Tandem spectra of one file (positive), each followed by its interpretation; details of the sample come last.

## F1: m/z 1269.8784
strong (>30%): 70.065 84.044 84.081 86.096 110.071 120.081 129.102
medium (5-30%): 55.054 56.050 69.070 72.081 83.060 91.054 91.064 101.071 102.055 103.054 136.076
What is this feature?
Fragments with one fitting formula: 136.076 C8H10NO+, 129.102 C6H13N2O+, 120.081 C8H10N+, 110.071 C5H8N3+, 103.054 C8H7+, 102.055 C4H8NO2+, 101.071 C4H9N2O+, 91.054 C7H7+, 86.096 C5H12N+, 84.081 C5H10N+, 84.044 C4H6NO+, 83.060 C4H7N2+, 72.081 C4H10N+, 70.065 C4H8N+, 69.070 C5H9+, 56.050 C3H6N+, 55.054 C4H7+. It comes off at 294 s.

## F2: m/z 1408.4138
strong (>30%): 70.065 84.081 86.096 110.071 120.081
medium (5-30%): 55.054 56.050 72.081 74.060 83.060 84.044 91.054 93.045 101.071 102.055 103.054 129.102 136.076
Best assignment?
Fragments with one fitting formula: 136.076 C8H10NO+, 129.102 C6H13N2O+, 120.081 C8H10N+, 110.071 C5H8N3+, 103.054 C8H7+, 102.055 C4H8NO2+, 101.071 C4H9N2O+, 93.045 C5H5N2+, 91.054 C7H7+, 86.096 C5H12N+, 84.081 C5H10N+, 84.044 C4H6NO+, 83.060 C4H7N2+, 74.060 C3H8NO+, 72.081 C4H10N+, 70.065 C4H8N+, 56.050 C3H6N+, 55.054 C4H7+. It comes off at 297 s.

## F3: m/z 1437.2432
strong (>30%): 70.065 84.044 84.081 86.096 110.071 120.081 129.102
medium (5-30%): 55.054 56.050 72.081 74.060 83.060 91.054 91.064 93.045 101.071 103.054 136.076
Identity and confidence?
Fragments with one fitting formula: 136.076 C8H10NO+, 129.102 C6H13N2O+, 120.081 C8H10N+, 110.071 C5H8N3+, 103.054 C8H7+, 101.071 C4H9N2O+, 93.045 C5H5N2+, 91.054 C7H7+, 86.096 C5H12N+, 84.081 C5H10N+, 84.044 C4H6NO+, 83.060 C4H7N2+, 74.060 C3H8NO+, 72.081 C4H10N+, 70.065 C4H8N+, 56.050 C3H6N+, 55.054 C4H7+. It comes off at 298 s.

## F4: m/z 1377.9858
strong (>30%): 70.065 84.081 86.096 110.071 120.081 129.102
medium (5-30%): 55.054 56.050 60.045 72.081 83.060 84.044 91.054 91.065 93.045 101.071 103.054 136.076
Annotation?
Fragments with one fitting formula: 136.076 C8H10NO+, 129.102 C6H13N2O+, 120.081 C8H10N+, 110.071 C5H8N3+, 103.054 C8H7+, 101.071 C4H9N2O+, 93.045 C5H5N2+, 91.054 C7H7+, 86.096 C5H12N+, 84.081 C5H10N+, 84.044 C4H6NO+, 83.060 C4H7N2+, 72.081 C4H10N+, 70.065 C4H8N+, 60.045 C2H6NO+, 56.050 C3H6N+, 55.054 C4H7+. It comes off at 299 s.

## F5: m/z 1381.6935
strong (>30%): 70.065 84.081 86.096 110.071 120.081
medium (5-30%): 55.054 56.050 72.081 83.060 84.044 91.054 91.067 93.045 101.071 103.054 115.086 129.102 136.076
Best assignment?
Fragments with one fitting formula: 136.076 C8H10NO+, 129.102 C6H13N2O+, 120.081 C8H10N+, 115.086 C5H11N2O+, 110.071 C5H8N3+, 103.054 C8H7+, 101.071 C4H9N2O+, 93.045 C5H5N2+, 91.054 C7H7+, 86.096 C5H12N+, 84.081 C5H10N+, 84.044 C4H6NO+, 83.060 C4H7N2+, 72.081 C4H10N+, 70.065 C4H8N+, 56.050 C3H6N+, 55.054 C4H7+. It comes off at 300 s.

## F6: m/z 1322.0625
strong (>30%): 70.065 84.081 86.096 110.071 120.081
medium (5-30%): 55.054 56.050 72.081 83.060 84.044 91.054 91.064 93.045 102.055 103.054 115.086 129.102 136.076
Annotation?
Fragments with one fitting formula: 136.076 C8H10NO+, 129.102 C6H13N2O+, 120.081 C8H10N+, 115.086 C5H11N2O+, 110.071 C5H8N3+, 103.054 C8H7+, 102.055 C4H8NO2+, 93.045 C5H5N2+, 91.054 C7H7+, 86.096 C5H12N+, 84.081 C5H10N+, 84.044 C4H6NO+, 83.060 C4H7N2+, 72.081 C4H10N+, 70.065 C4H8N+, 56.050 C3H6N+, 55.054 C4H7+. It comes off at 302 s.

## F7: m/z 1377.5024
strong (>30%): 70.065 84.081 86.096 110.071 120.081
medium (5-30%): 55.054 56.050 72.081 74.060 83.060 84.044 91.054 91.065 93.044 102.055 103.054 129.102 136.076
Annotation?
Fragments with one fitting formula: 136.076 C8H10NO+, 129.102 C6H13N2O+, 120.081 C8H10N+, 110.071 C5H8N3+, 103.054 C8H7+, 102.055 C4H8NO2+, 93.044 C5H5N2+, 91.054 C7H7+, 86.096 C5H12N+, 84.081 C5H10N+, 84.044 C4H6NO+, 83.060 C4H7N2+, 74.060 C3H8NO+, 72.081 C4H10N+, 70.065 C4H8N+, 56.050 C3H6N+, 55.054 C4H7+. It comes off at 303 s.

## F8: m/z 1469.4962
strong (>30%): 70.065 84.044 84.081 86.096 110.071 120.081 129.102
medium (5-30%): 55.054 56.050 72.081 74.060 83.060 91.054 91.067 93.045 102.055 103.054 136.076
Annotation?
Fragments with one fitting formula: 136.076 C8H10NO+, 129.102 C6H13N2O+, 120.081 C8H10N+, 110.071 C5H8N3+, 103.054 C8H7+, 102.055 C4H8NO2+, 93.045 C5H5N2+, 91.054 C7H7+, 86.096 C5H12N+, 84.081 C5H10N+, 84.044 C4H6NO+, 83.060 C4H7N2+, 74.060 C3H8NO+, 72.081 C4H10N+, 70.065 C4H8N+, 56.050 C3H6N+, 55.054 C4H7+. It comes off at 304 s.

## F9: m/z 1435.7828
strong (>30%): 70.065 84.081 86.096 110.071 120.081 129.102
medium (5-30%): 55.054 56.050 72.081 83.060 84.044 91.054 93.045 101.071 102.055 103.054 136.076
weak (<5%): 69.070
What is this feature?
Fragments with one fitting formula: 136.076 C8H10NO+, 129.102 C6H13N2O+, 120.081 C8H10N+, 110.071 C5H8N3+, 103.054 C8H7+, 102.055 C4H8NO2+, 101.071 C4H9N2O+, 93.045 C5H5N2+, 91.054 C7H7+, 86.096 C5H12N+, 84.081 C5H10N+, 84.044 C4H6NO+, 83.060 C4H7N2+, 72.081 C4H10N+, 70.065 C4H8N+, 56.050 C3H6N+, 55.054 C4H7+. It comes off at 305 s.

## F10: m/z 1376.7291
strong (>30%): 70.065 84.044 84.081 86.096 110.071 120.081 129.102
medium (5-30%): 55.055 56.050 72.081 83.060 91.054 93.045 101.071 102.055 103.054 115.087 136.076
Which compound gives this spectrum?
Fragments with one fitting formula: 136.076 C8H10NO+, 129.102 C6H13N2O+, 120.081 C8H10N+, 115.087 C5H11N2O+, 110.071 C5H8N3+, 103.054 C8H7+, 102.055 C4H8NO2+, 101.071 C4H9N2O+, 93.045 C5H5N2+, 91.054 C7H7+, 86.096 C5H12N+, 84.081 C5H10N+, 84.044 C4H6NO+, 83.060 C4H7N2+, 72.081 C4H10N+, 70.065 C4H8N+, 56.050 C3H6N+, 55.055 C4H7+. It comes off at 306 s.

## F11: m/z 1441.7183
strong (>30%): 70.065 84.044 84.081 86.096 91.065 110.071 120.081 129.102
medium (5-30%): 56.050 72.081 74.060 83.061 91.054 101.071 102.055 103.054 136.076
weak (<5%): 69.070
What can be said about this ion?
Fragments with one fitting formula: 136.076 C8H10NO+, 129.102 C6H13N2O+, 120.081 C8H10N+, 110.071 C5H8N3+, 103.054 C8H7+, 102.055 C4H8NO2+, 101.071 C4H9N2O+, 91.054 C7H7+, 86.096 C5H12N+, 84.081 C5H10N+, 84.044 C4H6NO+, 83.061 C4H7N2+, 74.060 C3H8NO+, 72.081 C4H10N+, 70.065 C4H8N+, 56.050 C3H6N+. It comes off at 310 s.

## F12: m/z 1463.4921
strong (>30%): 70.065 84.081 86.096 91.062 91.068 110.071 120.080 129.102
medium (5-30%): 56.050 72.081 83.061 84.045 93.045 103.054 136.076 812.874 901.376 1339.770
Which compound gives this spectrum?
Fragments with one fitting formula: 136.076 C8H10NO+, 129.102 C6H13N2O+, 120.080 C8H10N+, 110.071 C5H8N3+, 103.054 C8H7+, 93.045 C5H5N2+, 86.096 C5H12N+, 84.081 C5H10N+, 84.045 C4H6NO+, 83.061 C4H7N2+, 72.081 C4H10N+, 70.065 C4H8N+, 56.050 C3H6N+. It comes off at 310 s.

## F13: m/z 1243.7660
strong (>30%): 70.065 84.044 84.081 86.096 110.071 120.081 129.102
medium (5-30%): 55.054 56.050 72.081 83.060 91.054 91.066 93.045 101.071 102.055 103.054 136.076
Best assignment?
Fragments with one fitting formula: 136.076 C8H10NO+, 129.102 C6H13N2O+, 120.081 C8H10N+, 110.071 C5H8N3+, 103.054 C8H7+, 102.055 C4H8NO2+, 101.071 C4H9N2O+, 93.045 C5H5N2+, 91.054 C7H7+, 86.096 C5H12N+, 84.081 C5H10N+, 84.044 C4H6NO+, 83.060 C4H7N2+, 72.081 C4H10N+, 70.065 C4H8N+, 56.050 C3H6N+, 55.054 C4H7+. It comes off at 312 s.

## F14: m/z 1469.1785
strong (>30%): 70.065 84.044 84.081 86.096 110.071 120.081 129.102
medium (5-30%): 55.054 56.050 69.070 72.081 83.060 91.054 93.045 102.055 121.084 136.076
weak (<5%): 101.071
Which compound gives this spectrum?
Fragments with one fitting formula: 136.076 C8H10NO+, 129.102 C6H13N2O+, 120.081 C8H10N+, 110.071 C5H8N3+, 102.055 C4H8NO2+, 93.045 C5H5N2+, 91.054 C7H7+, 86.096 C5H12N+, 84.081 C5H10N+, 84.044 C4H6NO+, 83.060 C4H7N2+, 72.081 C4H10N+, 70.065 C4H8N+, 69.070 C5H9+, 56.050 C3H6N+, 55.054 C4H7+. It comes off at 315 s.

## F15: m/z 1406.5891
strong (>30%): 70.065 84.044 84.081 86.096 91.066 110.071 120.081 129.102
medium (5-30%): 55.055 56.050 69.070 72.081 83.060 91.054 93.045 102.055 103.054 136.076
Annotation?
Fragments with one fitting formula: 136.076 C8H10NO+, 129.102 C6H13N2O+, 120.081 C8H10N+, 110.071 C5H8N3+, 103.054 C8H7+, 102.055 C4H8NO2+, 93.045 C5H5N2+, 91.054 C7H7+, 86.096 C5H12N+, 84.081 C5H10N+, 84.044 C4H6NO+, 83.060 C4H7N2+, 72.081 C4H10N+, 70.065 C4H8N+, 69.070 C5H9+, 56.050 C3H6N+, 55.055 C4H7+. It comes off at 316 s.

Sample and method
Sample origin: Mus musculus
Mass spectrometer: Q Exactive
Study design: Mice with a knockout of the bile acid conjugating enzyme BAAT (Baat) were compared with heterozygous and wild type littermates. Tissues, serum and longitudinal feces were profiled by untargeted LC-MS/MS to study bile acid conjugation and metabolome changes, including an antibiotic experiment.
Material: blood serum
Genotype: Baat knockout
Extract: 70% methanol
Project: BAAT knockout mouse metabolome
